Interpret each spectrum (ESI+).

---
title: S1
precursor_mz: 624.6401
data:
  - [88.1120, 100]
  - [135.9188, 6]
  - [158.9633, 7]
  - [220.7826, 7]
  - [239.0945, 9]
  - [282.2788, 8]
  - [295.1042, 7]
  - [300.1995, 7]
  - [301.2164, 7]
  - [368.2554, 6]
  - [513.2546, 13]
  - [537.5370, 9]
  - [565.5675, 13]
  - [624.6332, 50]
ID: Mass differences fit C3H9N to 565.5675. Tentative formulas, best first: C39H82N3O2+ (50% of fragment height). RT 672 s. Energy setting: 21.

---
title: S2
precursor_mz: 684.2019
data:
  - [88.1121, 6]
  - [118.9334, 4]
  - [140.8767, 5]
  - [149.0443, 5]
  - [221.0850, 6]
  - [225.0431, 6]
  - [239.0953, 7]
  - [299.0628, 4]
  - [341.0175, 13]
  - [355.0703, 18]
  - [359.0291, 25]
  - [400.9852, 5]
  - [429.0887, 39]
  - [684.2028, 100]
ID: Reads as siloxane background ion. Estimated probability 0.95. RT 672 s. Energy setting: 21.

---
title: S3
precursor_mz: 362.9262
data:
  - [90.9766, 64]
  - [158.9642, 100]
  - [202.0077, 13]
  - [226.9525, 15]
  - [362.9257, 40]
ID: Probably not a sample metabolite as such: salt cluster ion, C5H5O10Na6+. Estimated probability 0.97. RT 678 s. Energy setting: 21.

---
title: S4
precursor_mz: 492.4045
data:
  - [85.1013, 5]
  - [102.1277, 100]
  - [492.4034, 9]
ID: Ion formula probably C30H54NO4+. A better scan would help confirm this. Estimated probability 0.80. RT 677 s. Energy setting: 21.
Peak formulas, by exact mass: 492.4034 C30H54NO4+ (precursor); 85.1013 C6H13+

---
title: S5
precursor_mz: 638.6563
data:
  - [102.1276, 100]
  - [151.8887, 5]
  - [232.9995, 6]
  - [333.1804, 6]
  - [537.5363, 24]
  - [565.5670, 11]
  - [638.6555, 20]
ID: Tentative formulas, best first: C40H84N3O2+ (72% of fragment height). RT 672 s. Energy setting: 21.

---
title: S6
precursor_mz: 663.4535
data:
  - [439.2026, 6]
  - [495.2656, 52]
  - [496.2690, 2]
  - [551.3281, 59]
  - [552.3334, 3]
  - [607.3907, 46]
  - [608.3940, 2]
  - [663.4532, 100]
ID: Likely Tris(2,4-di-tert-butylphenyl)phosphate, CC(C)(C)c1ccc(OP(=O)(Oc2ccc(C(C)(C)C)cc2C(C)(C)C)Oc2ccc(C(C)(C)C)cc2C(C)(C)C)c(C(C)(C)C)c1 (C42H63O4P, [M+H]+). Likely class: Organic phosphoric acids and derivatives. Estimated probability 0.81. RT 679 s. Energy setting: 21.
Candidates for C42H63O4P [M+H]+, with the chance of each: Tris(2,4-di-tert-butylphenyl)phosphate, CC(C)(C)c1ccc(OP(=O)(Oc2ccc(C(C)(C)C)cc2C(C)(C)C)Oc2ccc(C(C)(C)C)cc2C(C)(C)C)c(C(C)(C)C)c1: 81%; something else: 19%
Peak formulas, by exact mass: 663.4532 C42H64O4P+ (precursor); 607.3907 C38H56O4P+; 551.3281 C34H48O4P+; 495.2656 C30H40O4P+; 439.2026 C26H32O4P+

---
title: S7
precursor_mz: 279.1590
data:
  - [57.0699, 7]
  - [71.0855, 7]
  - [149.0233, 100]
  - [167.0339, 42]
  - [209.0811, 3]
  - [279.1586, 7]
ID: [M+H]+ of C16H22O4; best candidate, uncertain: MEHP, CCCCC(CC)COC(=O)c1ccccc1C(=O)O. Likely class: Benzene and substituted derivatives. Estimated probability 0.67. RT 679 s. Energy setting: 21.
Candidates for C16H22O4 [M+H]+, with the chance of each: MEHP, CCCCC(CC)COC(=O)c1ccccc1C(=O)O: 67%; Octyl hydrogen phthalate, CCCCCCCCOC(=O)c1ccccc1C(=O)O: 4%; something else: 29%
Peak formulas, by exact mass: 279.1586 C16H23O4+ (precursor); 167.0339 C8H7O4+; 149.0233 C8H5O3+; 71.0855 C5H11+; 57.0699 C4H9+

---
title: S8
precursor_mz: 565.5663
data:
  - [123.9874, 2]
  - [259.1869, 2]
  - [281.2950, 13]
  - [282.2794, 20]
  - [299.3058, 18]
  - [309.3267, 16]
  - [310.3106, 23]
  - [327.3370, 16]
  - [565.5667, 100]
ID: [M+H]+ of C36H72N2O2; probably N-[2-(hexadecanoylamino)ethyl]octadecanamide, CCCCCCCCCCCCCCCCCC(=O)NCCNC(=O)CCCCCCCCCCCCCCC or a near isomer. Likely class: Fatty Acyls. Estimated probability 0.73. RT 677 s. Energy setting: 21.
Candidates for C36H72N2O2 [M+H]+, with the chance of each: N-[2-(hexadecanoylamino)ethyl]octadecanamide, CCCCCCCCCCCCCCCCCC(=O)NCCNC(=O)CCCCCCCCCCCCCCC: 73%; something else: 27%
Peak formulas, by exact mass: 565.5667 C36H73N2O2+ (precursor); 327.3370 C20H43N2O+; 310.3106 C20H40NO+; 309.3267 C20H41N2+; 299.3058 C18H39N2O+; 282.2794 C18H36NO+; 281.2950 C18H37N2+

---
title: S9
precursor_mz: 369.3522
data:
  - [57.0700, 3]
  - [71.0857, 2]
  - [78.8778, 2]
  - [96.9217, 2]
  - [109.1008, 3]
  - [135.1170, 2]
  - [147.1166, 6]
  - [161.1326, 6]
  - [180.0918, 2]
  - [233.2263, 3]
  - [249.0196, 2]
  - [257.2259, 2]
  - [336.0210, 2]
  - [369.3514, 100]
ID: Likely formula C27H46O ([M+H-H2O]+, ion C27H45+). Likely class: Steroids and steroid derivatives. A better scan would help confirm this. Estimated probability 0.83. RT 678 s. Energy setting: 21.
Candidates, with the chance of each: CCCCCCC(C)C1CCC2C3CC=C4CC(O)CCC4(C)C3CCC12C as [M+H-H2O]+: 8%; CC(C)CCCC(C)C1CCC2C3CC(O)C45CC4CCC5(C)C3CCC12C as [M+H-H2O]+: 5%; 5beta-cholestane-3alpha,7alpha-diol, CC(C)CCCC(C)C1CCC2C3C(O)CC4CC(O)CCC4(C)C3CCC12C as [M+H-2H2O]+: 5%; CC(CCC(C)(C)C)C1CCC2C3CC=C4CC(O)CCC4(C)C3CCC12C as [M+H-H2O]+: 5%; something else: 77%
Peak formulas, by exact mass: 369.3514 C27H45+ (precursor); 257.2259 C19H29+; 233.2263 C17H29+; 161.1326 C12H17+; 147.1166 C11H15+; 135.1170 C10H15+; 109.1008 C8H13+; 71.0857 C5H11+; 57.0700 C4H9+

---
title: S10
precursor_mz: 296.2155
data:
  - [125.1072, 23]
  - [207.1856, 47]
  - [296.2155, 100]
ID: Tentative formulas, best first: C16H30N3S+ (71% of fragment height). If right, neutral C16H29N3S, [M+H]+. Assuming C16H30N3S+: fragment formulas: 207.1856 C13H23N2+, 125.1072 C7H13N2+. RT 674 s. Energy setting: 21.

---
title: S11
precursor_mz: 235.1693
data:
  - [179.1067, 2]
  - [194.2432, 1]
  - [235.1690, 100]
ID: Likely formula C15H22O2 ([M+H]+, ion C15H23O2+). A better scan would help confirm this. Estimated probability 0.73. RT 680 s. Energy setting: 21.
Candidates for C15H22O2 [M+H]+, with the chance of each: 3,5-Ditert-butyl-4-hydroxybenzaldehyde, CC(C)(C)c1cc(C=O)cc(C(C)(C)C)c1O: 37%; 3,5-Di-tert-butylsalicylaldehyde, CC(C)(C)c1cc(C=O)c(O)c(C(C)(C)C)c1: 22%; 5-tert-butyl-2,2,7-trimethyl-3H-1-benzofuran-6-ol, Cc1c(O)c(C(C)(C)C)cc2c1OC(C)(C)C2: 6%; something else: 35%
Peak formulas, by exact mass: 235.1690 C15H23O2+ (precursor); 179.1067 C11H15O2+

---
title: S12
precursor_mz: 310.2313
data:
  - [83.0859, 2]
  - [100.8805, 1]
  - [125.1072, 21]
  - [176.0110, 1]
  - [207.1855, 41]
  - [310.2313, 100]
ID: [M+H]+ of C17H31N3S; best candidate, uncertain: N,N'-dicyclohexylthiomorpholine-4-carboximidamide, C1CCC(N=C(NC2CCCCC2)N2CCSCC2)CC1. Estimated probability 0.57. RT 674 s. Energy setting: 21.
Candidates for C17H31N3S [M+H]+, with the chance of each: N,N'-dicyclohexylthiomorpholine-4-carboximidamide, C1CCC(N=C(NC2CCCCC2)N2CCSCC2)CC1: 57%; something else: 43%
Peak formulas, by exact mass: 310.2313 C17H32N3S+ (precursor); 207.1855 C13H23N2+; 125.1072 C7H13N2+; 83.0859 C6H11+

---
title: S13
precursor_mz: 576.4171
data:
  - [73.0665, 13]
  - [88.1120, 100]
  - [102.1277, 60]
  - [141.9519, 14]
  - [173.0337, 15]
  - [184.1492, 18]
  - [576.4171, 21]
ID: No confident match or formula. RT 678 s. Energy setting: 21.

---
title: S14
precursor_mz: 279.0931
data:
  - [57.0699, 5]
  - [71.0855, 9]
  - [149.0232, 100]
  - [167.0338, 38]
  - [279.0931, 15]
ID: Unassigned. The spectrum may be mixed. RT 672 s. Energy setting: 21.

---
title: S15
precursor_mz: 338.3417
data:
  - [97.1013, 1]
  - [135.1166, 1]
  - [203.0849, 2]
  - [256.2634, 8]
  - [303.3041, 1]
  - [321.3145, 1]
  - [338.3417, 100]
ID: Likely formula C22H43NO ([M+H]+, ion C22H44NO+). Estimated probability 0.96. RT 674 s. Energy setting: 21.
Peak formulas, by exact mass: 338.3417 C22H44NO+ (precursor); 321.3145 C22H41O+; 303.3041 C22H39+; 256.2634 C16H34NO+; 135.1166 C10H15+; 97.1013 C7H13+

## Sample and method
Sample origin: Homo sapiens; human cytomegalovirus
MS platform: Thermo Orbitrap Exploris 240
Strain: primary human foreskin fibroblasts (HFF)
Dose: 100 ug/mL
Material: cultured primary fibroblast cells
Time: 72 hours post infection
Method: positive mode, reversed phase C18
Treatment: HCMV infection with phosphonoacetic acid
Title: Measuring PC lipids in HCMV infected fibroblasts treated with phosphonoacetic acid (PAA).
